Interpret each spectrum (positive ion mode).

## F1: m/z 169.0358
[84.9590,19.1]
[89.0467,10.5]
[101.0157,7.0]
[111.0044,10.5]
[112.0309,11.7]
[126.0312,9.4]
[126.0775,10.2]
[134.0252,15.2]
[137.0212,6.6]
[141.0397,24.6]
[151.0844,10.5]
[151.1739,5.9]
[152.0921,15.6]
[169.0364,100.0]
[M+H]+ of C5H4N4O3; a weak lead is Uric acid, O=c1[nH]c(=O)c2[nH]c(O)nc2[nH]1 or something close to it. It comes off at 28 s.

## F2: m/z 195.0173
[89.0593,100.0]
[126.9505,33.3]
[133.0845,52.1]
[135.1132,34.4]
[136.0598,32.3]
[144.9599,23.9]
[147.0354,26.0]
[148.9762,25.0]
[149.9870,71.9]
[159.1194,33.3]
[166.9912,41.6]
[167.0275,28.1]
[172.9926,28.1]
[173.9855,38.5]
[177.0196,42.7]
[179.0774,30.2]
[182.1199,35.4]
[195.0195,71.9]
Losses from the precursor: C2H6O to 148.9762. It comes off at 51 s.

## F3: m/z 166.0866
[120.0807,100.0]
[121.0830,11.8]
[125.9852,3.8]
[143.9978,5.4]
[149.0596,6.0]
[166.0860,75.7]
Likely Phenylalanine, NC(Cc1ccccc1)C(=O)O (C9H11NO2, [M+H]+). This scan alone may not settle the call. It comes off at 65 s.
Assigned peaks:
120.0807 C8H10N+ phenylalanine immonium
149.0596 C9H9O2+ loss of NH3
166.0860 precursor
Structure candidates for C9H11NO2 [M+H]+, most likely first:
Phenylalanine, NC(Cc1ccccc1)C(=O)O: 0.81
not listed: 0.19

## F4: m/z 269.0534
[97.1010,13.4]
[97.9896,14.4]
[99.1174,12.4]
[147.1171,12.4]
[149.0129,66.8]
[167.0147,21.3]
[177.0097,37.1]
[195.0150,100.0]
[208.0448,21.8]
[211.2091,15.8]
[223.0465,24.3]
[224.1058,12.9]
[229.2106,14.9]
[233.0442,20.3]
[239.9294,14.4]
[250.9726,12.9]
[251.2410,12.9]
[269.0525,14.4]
Losses from the precursor: CH2O2 to 223.0465. Formula candidates: C12H8F3N2O2+ (38% of fragment height). It comes off at 78 s.

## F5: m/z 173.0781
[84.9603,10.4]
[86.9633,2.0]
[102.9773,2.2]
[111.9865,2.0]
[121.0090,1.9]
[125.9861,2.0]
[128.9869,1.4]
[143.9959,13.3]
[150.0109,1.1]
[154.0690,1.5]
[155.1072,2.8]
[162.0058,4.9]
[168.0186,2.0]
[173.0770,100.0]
Likely inorganic or metal-containing ion. This scan alone may not settle the call. It comes off at 79 s.

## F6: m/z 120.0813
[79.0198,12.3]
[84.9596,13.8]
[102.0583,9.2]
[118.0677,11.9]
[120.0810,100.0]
Ion formula probably C8H10N+. Possibly formed in the source. It comes off at 82 s.

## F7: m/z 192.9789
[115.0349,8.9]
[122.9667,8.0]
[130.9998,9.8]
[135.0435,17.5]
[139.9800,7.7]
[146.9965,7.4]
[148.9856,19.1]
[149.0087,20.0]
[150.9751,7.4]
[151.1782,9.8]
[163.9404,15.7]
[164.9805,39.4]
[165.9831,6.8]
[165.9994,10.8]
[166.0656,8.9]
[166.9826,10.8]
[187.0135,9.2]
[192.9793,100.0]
Ion formula probably C5H5O6S+. This scan alone may not settle the call. It comes off at 83 s.

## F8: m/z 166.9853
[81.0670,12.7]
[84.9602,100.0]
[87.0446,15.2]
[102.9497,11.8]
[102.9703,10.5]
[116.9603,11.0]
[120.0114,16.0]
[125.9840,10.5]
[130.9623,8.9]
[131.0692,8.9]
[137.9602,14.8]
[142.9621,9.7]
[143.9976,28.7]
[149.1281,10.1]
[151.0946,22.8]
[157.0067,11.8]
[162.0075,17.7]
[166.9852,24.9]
Likely inorganic or metal-containing ion. This scan alone may not settle the call. It comes off at 87 s.

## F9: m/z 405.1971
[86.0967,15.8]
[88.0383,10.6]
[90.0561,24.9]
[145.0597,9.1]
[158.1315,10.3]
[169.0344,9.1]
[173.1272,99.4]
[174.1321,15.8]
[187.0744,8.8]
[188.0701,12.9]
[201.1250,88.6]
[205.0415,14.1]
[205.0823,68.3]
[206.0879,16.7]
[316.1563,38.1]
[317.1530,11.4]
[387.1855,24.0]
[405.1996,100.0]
Losses from the precursor: H2O to 387.1855. Fragments with one fitting formula: 145.0597 C5H9N2O3+, 88.0383 C3H6NO2+, 86.0967 C5H12N+. Possible markers: 86.0967 (leucine or isoleucine immonium). Formula candidates: C16H29N4O8+ (76% of fragment height). It comes off at 109 s.

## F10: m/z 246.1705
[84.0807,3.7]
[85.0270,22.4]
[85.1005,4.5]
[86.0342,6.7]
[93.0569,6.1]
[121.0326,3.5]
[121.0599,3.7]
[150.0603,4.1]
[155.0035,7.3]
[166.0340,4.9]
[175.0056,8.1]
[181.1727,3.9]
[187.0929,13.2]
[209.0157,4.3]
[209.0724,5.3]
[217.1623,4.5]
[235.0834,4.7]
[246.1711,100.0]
Fragments with one fitting formula: 85.1005 C6H13+, 84.0807 C5H10N+. Possible markers: 84.0807 (lysine or pipecolate immonium). It comes off at 120 s.

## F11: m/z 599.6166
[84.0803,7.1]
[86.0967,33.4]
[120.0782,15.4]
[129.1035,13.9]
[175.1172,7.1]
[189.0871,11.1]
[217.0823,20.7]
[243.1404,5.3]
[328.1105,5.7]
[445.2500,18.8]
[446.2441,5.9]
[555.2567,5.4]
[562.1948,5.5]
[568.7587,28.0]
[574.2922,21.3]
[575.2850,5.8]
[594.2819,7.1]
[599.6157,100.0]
Fragments with one fitting formula: 86.0967 C5H12N+, 84.0803 C5H10N+. Possible markers: 86.0967 (leucine or isoleucine immonium), 84.0803 (lysine or pipecolate immonium). It comes off at 121 s.

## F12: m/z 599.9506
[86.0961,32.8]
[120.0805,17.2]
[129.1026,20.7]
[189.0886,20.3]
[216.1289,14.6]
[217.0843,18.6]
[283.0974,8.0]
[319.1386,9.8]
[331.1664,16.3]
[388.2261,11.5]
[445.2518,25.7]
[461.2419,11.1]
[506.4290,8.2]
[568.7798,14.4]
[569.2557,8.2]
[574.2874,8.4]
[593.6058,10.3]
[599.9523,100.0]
Fragments with one fitting formula: 129.1026 C6H13N2O+, 120.0805 C8H10N+, 86.0961 C5H12N+. Possible markers: 120.0805 (phenylalanine immonium), 86.0961 (leucine or isoleucine immonium). It comes off at 122 s.

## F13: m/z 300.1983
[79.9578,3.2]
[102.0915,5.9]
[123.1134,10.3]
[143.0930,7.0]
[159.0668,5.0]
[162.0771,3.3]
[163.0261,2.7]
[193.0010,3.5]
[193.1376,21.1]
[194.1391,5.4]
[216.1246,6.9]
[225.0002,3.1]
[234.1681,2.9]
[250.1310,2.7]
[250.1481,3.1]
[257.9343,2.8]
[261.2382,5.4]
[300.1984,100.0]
Fragments with one fitting formula: 102.0915 C5H12NO+. It comes off at 123 s.

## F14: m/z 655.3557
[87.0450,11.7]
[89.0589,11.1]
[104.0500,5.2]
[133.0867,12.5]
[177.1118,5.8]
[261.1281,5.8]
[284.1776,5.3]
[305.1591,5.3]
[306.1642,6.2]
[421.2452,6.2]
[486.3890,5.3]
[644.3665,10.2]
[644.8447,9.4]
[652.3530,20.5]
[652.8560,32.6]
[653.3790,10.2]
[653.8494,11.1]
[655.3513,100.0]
Fragments with one fitting formula: 104.0500 C7H6N+, 89.0589 C4H9O2+. Possible markers: 89.0589 (polyethylene glycol unit). It comes off at 143 s.

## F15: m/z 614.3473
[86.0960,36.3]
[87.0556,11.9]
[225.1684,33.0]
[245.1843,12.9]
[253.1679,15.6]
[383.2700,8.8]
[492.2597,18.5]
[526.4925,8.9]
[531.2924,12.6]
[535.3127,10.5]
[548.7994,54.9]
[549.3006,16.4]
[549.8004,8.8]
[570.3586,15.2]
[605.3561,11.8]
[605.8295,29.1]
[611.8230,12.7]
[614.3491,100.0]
Losses from the precursor: CO2 to 570.3586. Fragments with one fitting formula: 87.0556 C3H7N2O+, 86.0960 C5H12N+. Possible markers: 86.0960 (leucine or isoleucine immonium). It comes off at 144 s.

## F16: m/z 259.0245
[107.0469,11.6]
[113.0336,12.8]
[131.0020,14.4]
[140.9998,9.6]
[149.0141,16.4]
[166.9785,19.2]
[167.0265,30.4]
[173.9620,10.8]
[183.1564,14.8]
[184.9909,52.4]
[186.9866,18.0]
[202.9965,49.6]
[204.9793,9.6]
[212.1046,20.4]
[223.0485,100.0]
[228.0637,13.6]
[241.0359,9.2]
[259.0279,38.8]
Losses from the precursor: HCl to 223.0485. It comes off at 155 s.

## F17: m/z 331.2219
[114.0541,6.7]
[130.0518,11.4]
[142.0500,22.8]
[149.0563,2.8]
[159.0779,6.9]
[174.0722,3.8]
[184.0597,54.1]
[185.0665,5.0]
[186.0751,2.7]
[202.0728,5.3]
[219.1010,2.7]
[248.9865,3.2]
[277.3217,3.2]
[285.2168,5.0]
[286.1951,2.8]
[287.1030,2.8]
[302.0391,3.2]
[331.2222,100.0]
Fragments with one fitting formula: 142.0500 C6H8NO3+, 114.0541 C5H8NO2+. It comes off at 157 s.

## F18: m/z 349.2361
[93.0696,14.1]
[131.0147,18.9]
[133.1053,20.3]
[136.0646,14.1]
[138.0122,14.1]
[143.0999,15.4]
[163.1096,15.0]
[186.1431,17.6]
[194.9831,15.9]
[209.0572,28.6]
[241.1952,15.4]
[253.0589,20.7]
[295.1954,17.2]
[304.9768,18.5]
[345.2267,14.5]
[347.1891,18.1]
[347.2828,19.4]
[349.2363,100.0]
Ion formula probably C21H33O4+. Much of the strong signal is not assigned to this ion. It comes off at 157 s.

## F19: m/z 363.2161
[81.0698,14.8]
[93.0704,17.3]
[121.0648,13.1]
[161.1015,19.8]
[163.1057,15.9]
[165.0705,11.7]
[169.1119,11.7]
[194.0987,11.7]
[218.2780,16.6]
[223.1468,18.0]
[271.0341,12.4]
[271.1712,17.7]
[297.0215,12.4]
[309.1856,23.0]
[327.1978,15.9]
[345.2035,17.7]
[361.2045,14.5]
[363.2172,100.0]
C21H31O5+; most likely C21H30O5 as [M+H]+. No structure assigned. It comes off at 161 s.

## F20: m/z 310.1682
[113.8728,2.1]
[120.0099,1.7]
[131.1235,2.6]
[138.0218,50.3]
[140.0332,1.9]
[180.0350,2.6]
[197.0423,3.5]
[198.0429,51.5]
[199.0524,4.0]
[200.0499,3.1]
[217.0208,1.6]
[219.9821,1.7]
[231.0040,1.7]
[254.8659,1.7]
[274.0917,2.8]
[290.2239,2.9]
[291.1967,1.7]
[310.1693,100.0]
Formula candidates: C13H28NO5S+ (44% of fragment height). It comes off at 162 s.

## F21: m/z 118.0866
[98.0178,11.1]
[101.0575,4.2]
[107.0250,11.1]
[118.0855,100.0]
Ion formula probably C5H12NO2+. It comes off at 163 s.

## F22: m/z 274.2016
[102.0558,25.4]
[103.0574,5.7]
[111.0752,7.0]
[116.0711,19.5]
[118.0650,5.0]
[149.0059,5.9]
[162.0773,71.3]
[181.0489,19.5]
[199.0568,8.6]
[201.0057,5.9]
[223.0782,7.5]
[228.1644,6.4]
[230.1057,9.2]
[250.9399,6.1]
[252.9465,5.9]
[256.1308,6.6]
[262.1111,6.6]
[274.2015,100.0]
C14H28NO4+; most likely C14H27NO4 as [M+H]+. No structure assigned. It comes off at 163 s.

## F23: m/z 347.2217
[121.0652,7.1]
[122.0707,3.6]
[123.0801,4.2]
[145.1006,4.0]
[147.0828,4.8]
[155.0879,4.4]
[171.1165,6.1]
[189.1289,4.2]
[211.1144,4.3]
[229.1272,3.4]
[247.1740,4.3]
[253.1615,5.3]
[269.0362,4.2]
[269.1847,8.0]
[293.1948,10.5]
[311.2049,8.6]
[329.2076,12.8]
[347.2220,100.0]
Composition C21H31O4+; not identified further. It comes off at 172 s.

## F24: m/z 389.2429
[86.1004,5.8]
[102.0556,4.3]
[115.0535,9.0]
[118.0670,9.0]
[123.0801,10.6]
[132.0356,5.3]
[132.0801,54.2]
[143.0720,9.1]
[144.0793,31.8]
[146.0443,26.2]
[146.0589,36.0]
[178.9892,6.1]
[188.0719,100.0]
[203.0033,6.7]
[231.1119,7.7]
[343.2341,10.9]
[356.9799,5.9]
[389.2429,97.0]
C22H33N2O4+; most likely C22H32N2O4 as [M+H]+. No structure assigned. Class: Carboxylic acids and derivatives. It comes off at 184 s.
Assigned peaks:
102.0556 C4H8NO2+
115.0535 C9H7+
123.0801 C8H11O+
132.0801 C9H10N+
144.0793 C10H10N+
146.0443 C5H8NO4+
146.0589 C9H8NO+
231.1119 C13H15N2O2+
389.2429 precursor
Structure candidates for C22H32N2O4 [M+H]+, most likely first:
CCCCCCCCOC(=O)CCNC(Cc1c[nH]c2ccccc12)C(=O)O (in silico): 0.09
CCCCC(CC)COC(=O)CCNC(Cc1c[nH]c2ccccc12)C(=O)O (in silico): 0.08
not listed: 0.83

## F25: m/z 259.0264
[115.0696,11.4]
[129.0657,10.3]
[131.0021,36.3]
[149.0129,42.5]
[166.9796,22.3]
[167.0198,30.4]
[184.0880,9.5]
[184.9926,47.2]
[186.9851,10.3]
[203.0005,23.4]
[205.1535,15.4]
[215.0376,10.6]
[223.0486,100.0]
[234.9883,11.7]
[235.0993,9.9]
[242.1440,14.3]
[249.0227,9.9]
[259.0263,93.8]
Ion formula probably C13H8ClN2O2+. It comes off at 192 s.

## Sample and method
Organism: Mus musculus
Acquired on: Bruker impact HD (Q-TOF)
Time: embryonic day 15.5
Data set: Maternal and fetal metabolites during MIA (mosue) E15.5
